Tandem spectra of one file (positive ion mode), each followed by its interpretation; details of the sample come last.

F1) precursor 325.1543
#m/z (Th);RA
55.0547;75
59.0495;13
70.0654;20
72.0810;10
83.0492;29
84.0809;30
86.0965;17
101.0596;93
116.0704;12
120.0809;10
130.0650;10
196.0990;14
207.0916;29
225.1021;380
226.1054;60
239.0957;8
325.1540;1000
Candidate ion formulas, none certain: C19H21N2O3+ 0.69. Top candidate: [M+H]+ of C19H20N2O3. Assuming C19H21N2O3+: fragments: 225.1021 C14H13N2O+, 207.0916 C14H11N2+, 101.0596 C5H9O2+, 86.0965 C5H12N+, 84.0809 C5H10N+, 83.0492 C5H7O+, 70.0654 C4H8N+, 55.0547 C4H7+. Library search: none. Observed at 135 s.

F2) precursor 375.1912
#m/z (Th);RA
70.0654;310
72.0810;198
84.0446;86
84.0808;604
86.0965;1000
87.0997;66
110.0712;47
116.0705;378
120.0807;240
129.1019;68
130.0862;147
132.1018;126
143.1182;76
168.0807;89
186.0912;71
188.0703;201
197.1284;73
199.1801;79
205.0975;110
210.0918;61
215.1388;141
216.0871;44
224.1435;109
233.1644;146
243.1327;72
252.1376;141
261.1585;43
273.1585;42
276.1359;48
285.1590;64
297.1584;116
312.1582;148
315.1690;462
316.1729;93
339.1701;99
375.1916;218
Mass differences fit C2H4O2 to 315.1690. Candidate ion formulas, none certain: C20H27N2O5+ 0.76. Top candidate: [M+H]+ of C20H26N2O5. Assuming C20H27N2O5+: fragment formulas: 339.1701 C20H23N2O3+, 315.1690 C18H23N2O3+, 312.1582 C19H22NO3+, 297.1584 C18H21N2O2+, 285.1590 C17H21N2O2+, 273.1585 C16H21N2O2+, 261.1585 C15H21N2O2+, 252.1376 C17H18NO+, 243.1327 C11H19N2O4+, 233.1644 C14H21N2O+, 224.1435 C16H18N+, 216.0871 C9H14NO5+, 215.1388 C10H19N2O3+, 210.0918 C14H12NO+, 205.0975 C11H13N2O2+, 197.1284 C10H17N2O2+, 188.0703 C11H10NO2+, 186.0912 C12H12NO+, 168.0807 C12H10N+, 143.1182 C7H15N2O+, 132.1018 C6H14NO2+, 129.1019 C6H13N2O+, 120.0807 C8H10N+, 116.0705 C5H10NO2+, 86.0965 C5H12N+, 84.0808 C5H10N+, 84.0446 C4H6NO+, 72.0810 C4H10N+, 70.0654 C4H8N+. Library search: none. Observed at 135 s.

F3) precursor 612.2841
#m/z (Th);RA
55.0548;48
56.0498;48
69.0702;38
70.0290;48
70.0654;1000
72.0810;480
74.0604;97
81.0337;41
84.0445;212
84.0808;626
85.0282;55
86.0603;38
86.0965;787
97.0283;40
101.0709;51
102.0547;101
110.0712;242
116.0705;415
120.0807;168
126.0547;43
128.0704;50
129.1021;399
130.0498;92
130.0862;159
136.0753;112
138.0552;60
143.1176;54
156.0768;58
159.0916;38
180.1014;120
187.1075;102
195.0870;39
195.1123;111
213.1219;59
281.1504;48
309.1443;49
Ion formula probably C25H43N5NaO11+. Another ion of the same compound would help confirm this. (p = 0.57). Observed at 132 s.
Peaks: 195.1123 = C10H15N2O2+; 187.1075 = C8H15N2O3+; 180.1014 = C10H14NO2+; 156.0768 = C6H10N3O2+; 143.1176 = C7H15N2O+; 138.0552 = C7H8NO2+; 136.0753 = C8H10NO+; 130.0498 = C5H8NO3+; 129.1021 = C6H13N2O+; 128.0704 = C6H10NO2+; 126.0547 = C6H8NO2+; 120.0807 = C8H10N+; 116.0705 = C5H10NO2+; 110.0712 = C5H8N3+; 102.0547 = C4H8NO2+; 101.0709 = C4H9N2O+; 86.0965 = C5H12N+; 85.0282 = C4H5O2+; 84.0808 = C5H10N+; 84.0445 = C4H6NO+; 81.0337 = C5H5O+; 74.0604 = C3H8NO+; 72.0810 = C4H10N+; 70.0654 = C4H8N+; 70.0290 = C3H4NO+; 56.0498 = C3H6N+; 55.0548 = C4H7+

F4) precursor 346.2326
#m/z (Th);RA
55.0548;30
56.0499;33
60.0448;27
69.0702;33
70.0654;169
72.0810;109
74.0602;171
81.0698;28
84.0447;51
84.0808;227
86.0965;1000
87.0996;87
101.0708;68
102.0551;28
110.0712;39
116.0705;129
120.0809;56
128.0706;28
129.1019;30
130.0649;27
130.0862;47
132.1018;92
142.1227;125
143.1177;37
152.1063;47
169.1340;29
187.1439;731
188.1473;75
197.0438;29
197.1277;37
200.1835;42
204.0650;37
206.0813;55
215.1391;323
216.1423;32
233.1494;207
Tentatively Thr-Leu-Ile, CCC(C)C(NC(=O)C(CC(C)C)NC(=O)C(N)C(C)O)C(=O)O or a related isomer (C16H31N3O5, [M+H]+). (p = 0.52). Observed at 136 s.
Peaks: 233.1494 = C10H21N2O4+; 215.1391 = C10H19N2O3+; 187.1439 = C9H19N2O2+; 152.1063 = C9H14NO+; 142.1227 = C8H16NO+; 132.1018 = C6H14NO2+; 120.0809 = C8H10N+; 116.0705 = C5H10NO2+; 101.0708 = C4H9N2O+; 86.0965 = C5H12N+; 84.0808 = C5H10N+; 84.0447 = C4H6NO+; 74.0602 = C3H8NO+; 72.0810 = C4H10N+; 70.0654 = C4H8N+
Ranked candidates for C16H31N3O5 [M+H]+: Thr-Ile-Ile, CCC(C)C(NC(=O)C(NC(=O)C(N)C(C)O)C(C)CC)C(=O)O: 0.13; Thr-Ile-Leu, CCC(C)C(NC(=O)C(N)C(C)O)C(=O)NC(CC(C)C)C(=O)O: 0.07; Thr-Leu-Ile, CCC(C)C(NC(=O)C(CC(C)C)NC(=O)C(N)C(C)O)C(=O)O: 0.05; not listed: 0.75

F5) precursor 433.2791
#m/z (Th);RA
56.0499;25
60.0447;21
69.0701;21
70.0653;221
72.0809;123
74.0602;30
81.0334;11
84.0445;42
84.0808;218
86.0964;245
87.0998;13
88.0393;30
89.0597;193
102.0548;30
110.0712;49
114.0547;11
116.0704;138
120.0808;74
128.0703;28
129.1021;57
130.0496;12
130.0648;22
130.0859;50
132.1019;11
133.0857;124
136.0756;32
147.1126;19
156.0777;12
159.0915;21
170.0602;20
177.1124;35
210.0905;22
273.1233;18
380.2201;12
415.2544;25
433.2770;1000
Small ions: 159.0915 C10H11N2+, 147.1126 C6H15N2O2+, 130.0648 C9H8N+, 130.0496 C5H8NO3+, 120.0808 C8H10N+, 116.0704 C5H10NO2+, 102.0548 C4H8NO2+, 89.0597 C4H9O2+, 88.0393 C3H6NO2+, 86.0964 C5H12N+, 84.0808 C5H10N+, 84.0445 C4H6NO+, 74.0602 C3H8NO+, 72.0809 C4H10N+, 70.0653 C4H8N+, 69.0701 C5H9+, 60.0447 C2H6NO+, 56.0499 C3H6N+. Commonly read as 120.0808 (phenylalanine immonium), 89.0597 (polyethylene glycol unit), 86.0964 (leucine or isoleucine immonium), though other structures fit. No confident formula. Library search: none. Observed at 132 s.

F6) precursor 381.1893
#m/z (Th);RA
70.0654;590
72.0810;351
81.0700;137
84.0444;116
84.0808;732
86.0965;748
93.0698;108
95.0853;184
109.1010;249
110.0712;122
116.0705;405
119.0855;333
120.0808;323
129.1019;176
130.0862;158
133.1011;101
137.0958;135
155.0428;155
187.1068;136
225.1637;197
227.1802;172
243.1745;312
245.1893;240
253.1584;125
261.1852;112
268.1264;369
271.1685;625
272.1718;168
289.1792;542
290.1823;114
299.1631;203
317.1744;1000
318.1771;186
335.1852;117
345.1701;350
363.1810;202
Mass differences fit 2 H2O to 345.1701, CH2O2 to 335.1852, CH2O2 + H2O to 317.1744. Small ions: 133.1011 C10H13+, 120.0808 C8H10N+, 119.0855 C9H11+, 116.0705 C5H10NO2+, 109.1010 C8H13+, 95.0853 C7H11+, 93.0698 C7H9+, 86.0965 C5H12N+, 84.0808 C5H10N+, 84.0444 C4H6NO+, 81.0700 C6H9+, 72.0810 C4H10N+, 70.0654 C4H8N+. Commonly read as 120.0808 (phenylalanine immonium), 86.0965 (leucine or isoleucine immonium), 84.0808 (lysine or pipecolate immonium), though other structures fit. No confident formula. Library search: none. Observed at 131 s.

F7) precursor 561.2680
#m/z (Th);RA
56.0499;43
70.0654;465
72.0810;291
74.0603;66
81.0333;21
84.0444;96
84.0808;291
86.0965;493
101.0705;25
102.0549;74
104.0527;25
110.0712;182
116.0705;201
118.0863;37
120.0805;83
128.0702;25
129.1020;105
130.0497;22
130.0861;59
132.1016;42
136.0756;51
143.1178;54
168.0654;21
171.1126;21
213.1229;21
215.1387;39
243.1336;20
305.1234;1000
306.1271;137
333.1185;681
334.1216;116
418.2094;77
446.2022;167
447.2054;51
Small ions: 120.0805 C8H10N+, 116.0705 C5H10NO2+, 102.0549 C4H8NO2+, 86.0965 C5H12N+, 84.0808 C5H10N+, 84.0444 C4H6NO+, 74.0603 C3H8NO+, 72.0810 C4H10N+, 70.0654 C4H8N+. Commonly read as 86.0965 (leucine or isoleucine immonium), 84.0808 (lysine or pipecolate immonium), 70.0654 (proline immonium), though other structures fit. No confident formula. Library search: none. Observed at 136 s.

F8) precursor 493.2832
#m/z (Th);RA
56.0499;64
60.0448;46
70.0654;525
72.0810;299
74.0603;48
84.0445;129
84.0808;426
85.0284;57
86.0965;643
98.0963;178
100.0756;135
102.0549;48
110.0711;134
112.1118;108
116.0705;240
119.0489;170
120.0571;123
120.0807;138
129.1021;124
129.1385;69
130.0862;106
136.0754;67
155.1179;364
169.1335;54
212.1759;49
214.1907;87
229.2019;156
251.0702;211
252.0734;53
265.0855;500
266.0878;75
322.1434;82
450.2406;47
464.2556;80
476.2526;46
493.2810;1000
Ion formula probably C28H37N4O4+. (p = 0.50). Observed at 131 s.
Peaks: 493.2810 = C28H37N4O4+ (precursor); 476.2526 = C28H34N3O4+ (NH3 lost); 464.2556 = C27H34N3O4+ (CH3N lost); 450.2406 = C26H32N3O4+ (C2H5N lost); 322.1434 = C20H20NO3+; 265.0855 = C17H13O3+; 251.0702 = C16H11O3+; 229.2019 = C11H25N4O+; 214.1907 = C11H24N3O+; 212.1759 = C11H22N3O+; 169.1335 = C9H17N2O+; 155.1179 = C8H15N2O+; 136.0754 = C8H10NO+; 129.1385 = C7H17N2+; 129.1021 = C6H13N2O+; 120.0807 = C8H10N+; 120.0571 = C8H8O+•; 119.0489 = C8H7O+; 116.0705 = C5H10NO2+; 112.1118 = C7H14N+; 110.0711 = C5H8N3+; 102.0549 = C4H8NO2+; 100.0756 = C5H10NO+; 98.0963 = C6H12N+; 86.0965 = C5H12N+; 85.0284 = C4H5O2+; 84.0808 = C5H10N+; 84.0445 = C4H6NO+; 74.0603 = C3H8NO+; 72.0810 = C4H10N+; 70.0654 = C4H8N+; 60.0448 = C2H6NO+; 56.0499 = C3H6N+
Ranked candidates for C28H36N4O4 [M+H]+: O=C1C2c3cc(ccc3OC2c2ccc(O)cc2)C2CC(O)=NCCCN1CCCCNCCCN2: 0.21; not listed: 0.79

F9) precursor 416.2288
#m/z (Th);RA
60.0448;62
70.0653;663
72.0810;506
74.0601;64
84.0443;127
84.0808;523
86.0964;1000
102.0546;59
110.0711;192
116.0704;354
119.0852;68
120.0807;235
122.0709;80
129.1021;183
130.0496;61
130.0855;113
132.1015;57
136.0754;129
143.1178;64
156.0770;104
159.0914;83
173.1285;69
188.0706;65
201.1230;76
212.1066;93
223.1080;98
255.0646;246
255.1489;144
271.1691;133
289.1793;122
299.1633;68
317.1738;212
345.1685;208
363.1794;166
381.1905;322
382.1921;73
Ion formula probably C20H34NO8+. This scan alone may not settle the call. (p = 0.86). Observed at 132 s.
Peaks: 381.1905 = C20H29O7+ (H2O + NH3 lost); 363.1794 = C20H27O6+ (2 H2O + NH3 lost); 345.1685 = C20H25O5+ (H9NO3 lost); 317.1738 = C19H25O4+ (CH9NO4 lost); 299.1633 = C19H23O3+; 289.1793 = C18H25O3+; 271.1691 = C18H23O2+; 212.1066 = C14H14NO+; 188.0706 = C11H10NO2+; 119.0852 = C9H11+

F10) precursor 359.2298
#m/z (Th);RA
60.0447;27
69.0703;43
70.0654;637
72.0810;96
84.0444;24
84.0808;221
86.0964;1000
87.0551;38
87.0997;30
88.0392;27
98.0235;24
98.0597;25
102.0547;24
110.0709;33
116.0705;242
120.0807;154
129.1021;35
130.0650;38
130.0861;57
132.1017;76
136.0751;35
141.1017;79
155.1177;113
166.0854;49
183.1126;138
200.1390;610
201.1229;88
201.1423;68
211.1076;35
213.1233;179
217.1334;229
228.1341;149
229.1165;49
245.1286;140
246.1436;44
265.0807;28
Tentatively Asn-Leu-Ile, CCC(C)C(NC(=O)C(CC(C)C)NC(=O)C(N)CC(N)=O)C(=O)O or a related isomer (C16H30N4O5, [M+H]+). Class: Polypeptides. (p = 0.52). Observed at 132 s.
Peaks: 246.1436 = C10H20N3O4+; 245.1286 = C14H17N2O2+; 228.1341 = C10H18N3O3+; 217.1334 = C13H17N2O+; 213.1233 = C10H17N2O3+; 201.1229 = C9H17N2O3+; 200.1390 = C9H18N3O2+; 183.1126 = C9H15N2O2+; 166.0854 = C9H12NO2+; 155.1177 = C8H15N2O+; 141.1017 = C7H13N2O+; 132.1017 = C6H14NO2+; 120.0807 = C8H10N+; 116.0705 = C5H10NO2+; 86.0964 = C5H12N+; 84.0808 = C5H10N+; 72.0810 = C4H10N+; 70.0654 = C4H8N+; 69.0703 = C5H9+

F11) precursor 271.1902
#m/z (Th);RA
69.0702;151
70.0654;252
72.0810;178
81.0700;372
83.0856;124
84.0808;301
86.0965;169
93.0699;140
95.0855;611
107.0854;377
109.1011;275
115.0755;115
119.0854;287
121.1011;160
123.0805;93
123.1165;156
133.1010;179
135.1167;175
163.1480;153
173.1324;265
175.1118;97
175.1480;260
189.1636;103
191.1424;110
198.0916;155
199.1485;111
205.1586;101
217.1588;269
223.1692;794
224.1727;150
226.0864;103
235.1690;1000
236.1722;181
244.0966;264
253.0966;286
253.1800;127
Mass differences fit H2O to 253.1800, 2 H2O to 235.1690, 3 H2O to 217.1588. Small ions: 163.1480 C12H19+, 135.1167 C10H15+, 123.1165 C9H15+, 121.1011 C9H13+, 115.0755 C6H11O2+, 109.1011 C8H13+, 107.0854 C8H11+, 95.0855 C7H11+, 93.0699 C7H9+, 86.0965 C5H12N+, 84.0808 C5H10N+, 83.0856 C6H11+, 81.0700 C6H9+, 72.0810 C4H10N+, 70.0654 C4H8N+, 69.0702 C5H9+. Commonly read as 86.0965 (leucine or isoleucine immonium), 84.0808 (lysine or pipecolate immonium), 70.0654 (proline immonium), though other structures fit. No confident formula. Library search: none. Observed at 131 s.

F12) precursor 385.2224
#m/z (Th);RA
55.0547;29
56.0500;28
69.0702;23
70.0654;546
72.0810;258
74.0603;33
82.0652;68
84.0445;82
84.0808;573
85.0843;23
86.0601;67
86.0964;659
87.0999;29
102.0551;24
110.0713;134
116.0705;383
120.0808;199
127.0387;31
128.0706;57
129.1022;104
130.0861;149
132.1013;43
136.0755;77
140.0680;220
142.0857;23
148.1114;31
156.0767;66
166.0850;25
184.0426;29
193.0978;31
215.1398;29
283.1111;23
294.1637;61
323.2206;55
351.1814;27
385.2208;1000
Small ions: 120.0808 C8H10N+, 116.0705 C5H10NO2+, 86.0964 C5H12N+, 86.0601 C4H8NO+, 84.0808 C5H10N+, 84.0445 C4H6NO+, 82.0652 C5H8N+, 74.0603 C3H8NO+, 72.0810 C4H10N+, 70.0654 C4H8N+. Commonly read as 120.0808 (phenylalanine immonium), 86.0964 (leucine or isoleucine immonium), 84.0808 (lysine or pipecolate immonium), though other structures fit. Candidate ion formulas, none certain: C21H29N4O3+ 0.13. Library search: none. Observed at 136 s.

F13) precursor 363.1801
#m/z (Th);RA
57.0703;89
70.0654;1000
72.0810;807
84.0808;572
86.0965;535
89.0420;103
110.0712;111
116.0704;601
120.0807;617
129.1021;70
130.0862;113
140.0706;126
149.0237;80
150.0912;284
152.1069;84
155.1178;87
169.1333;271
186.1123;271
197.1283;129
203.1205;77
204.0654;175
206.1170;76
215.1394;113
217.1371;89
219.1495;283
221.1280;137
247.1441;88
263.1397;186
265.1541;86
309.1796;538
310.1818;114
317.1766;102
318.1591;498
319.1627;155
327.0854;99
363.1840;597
Mass differences fit CH3NO to 318.1591, CH2O2 to 317.1766. Small ions: 120.0807 C8H10N+, 116.0704 C5H10NO2+, 86.0965 C5H12N+, 84.0808 C5H10N+, 72.0810 C4H10N+, 70.0654 C4H8N+, 57.0703 C4H9+. Commonly read as 120.0807 (phenylalanine immonium), 86.0965 (leucine or isoleucine immonium), 84.0808 (lysine or pipecolate immonium), though other structures fit. No confident formula. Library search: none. Observed at 134 s.

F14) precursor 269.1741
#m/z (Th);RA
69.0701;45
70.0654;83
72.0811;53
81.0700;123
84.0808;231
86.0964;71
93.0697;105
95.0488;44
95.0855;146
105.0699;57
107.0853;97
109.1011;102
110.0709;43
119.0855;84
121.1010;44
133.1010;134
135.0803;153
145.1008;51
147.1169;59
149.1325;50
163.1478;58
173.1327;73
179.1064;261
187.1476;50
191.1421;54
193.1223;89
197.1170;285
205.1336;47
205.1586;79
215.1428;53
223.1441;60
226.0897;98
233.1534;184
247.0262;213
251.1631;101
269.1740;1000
Mass differences fit H2O to 251.1631, 2 H2O to 233.1534, 3 H2O to 215.1428, CH2O2 + H2O to 205.1586. Small ions: 163.1478 C12H19+, 149.1325 C11H17+, 147.1169 C11H15+, 133.1010 C10H13+, 121.1010 C9H13+, 119.0855 C9H11+, 110.0709 C5H8N3+, 109.1011 C8H13+, 107.0853 C8H11+, 105.0699 C8H9+, 95.0855 C7H11+, 93.0697 C7H9+, 86.0964 C5H12N+, 84.0808 C5H10N+, 81.0700 C6H9+, 72.0811 C4H10N+, 70.0654 C4H8N+, 69.0701 C5H9+. Commonly read as 110.0709 (histidine immonium), 86.0964 (leucine or isoleucine immonium), 84.0808 (lysine or pipecolate immonium), though other structures fit. No confident formula. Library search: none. Observed at 136 s.

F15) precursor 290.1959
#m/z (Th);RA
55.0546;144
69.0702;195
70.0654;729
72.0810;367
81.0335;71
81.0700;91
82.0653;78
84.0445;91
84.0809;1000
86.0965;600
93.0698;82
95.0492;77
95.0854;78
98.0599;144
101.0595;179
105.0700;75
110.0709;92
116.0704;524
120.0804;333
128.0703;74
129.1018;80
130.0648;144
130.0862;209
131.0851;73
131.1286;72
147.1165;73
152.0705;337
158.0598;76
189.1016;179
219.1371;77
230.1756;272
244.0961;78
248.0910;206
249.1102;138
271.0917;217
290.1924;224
Ion formula probably C14H28NO5+. (p = 0.70). Observed at 134 s.
Peaks: 230.1756 = C12H24NO3+ (C2H4O2 lost); 219.1371 = C14H19O2+ (H9NO3 lost); 152.0705 = C8H10NO2+; 147.1165 = C11H15+; 131.0851 = C10H11+; 130.0648 = C9H8N+; 128.0703 = C6H10NO2+; 120.0804 = C8H10N+; 116.0704 = C5H10NO2+; 105.0700 = C8H9+; 101.0595 = C5H9O2+; 98.0599 = C5H8NO+; 95.0854 = C7H11+; 95.0492 = C6H7O+; 93.0698 = C7H9+; 86.0965 = C5H12N+; 84.0809 = C5H10N+; 84.0445 = C4H6NO+; 82.0653 = C5H8N+; 81.0700 = C6H9+; 81.0335 = C5H5O+; 72.0810 = C4H10N+; 70.0654 = C4H8N+; 69.0702 = C5H9+; 55.0546 = C4H7+

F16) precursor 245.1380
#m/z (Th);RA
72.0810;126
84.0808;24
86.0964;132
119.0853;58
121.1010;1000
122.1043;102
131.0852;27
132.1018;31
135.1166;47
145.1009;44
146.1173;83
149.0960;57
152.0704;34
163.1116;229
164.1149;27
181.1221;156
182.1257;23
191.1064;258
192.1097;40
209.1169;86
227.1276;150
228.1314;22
Mass differences fit H2O to 227.1276, 3 H2O to 191.1064, CH2O2 + H2O to 181.1221. Small ions: 121.1010 C9H13+, 86.0964 C5H12N+, 72.0810 C4H10N+. No confident formula. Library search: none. Observed at 133 s.

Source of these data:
Source: Mus musculus
Acquired on: Q Exactive
Sample: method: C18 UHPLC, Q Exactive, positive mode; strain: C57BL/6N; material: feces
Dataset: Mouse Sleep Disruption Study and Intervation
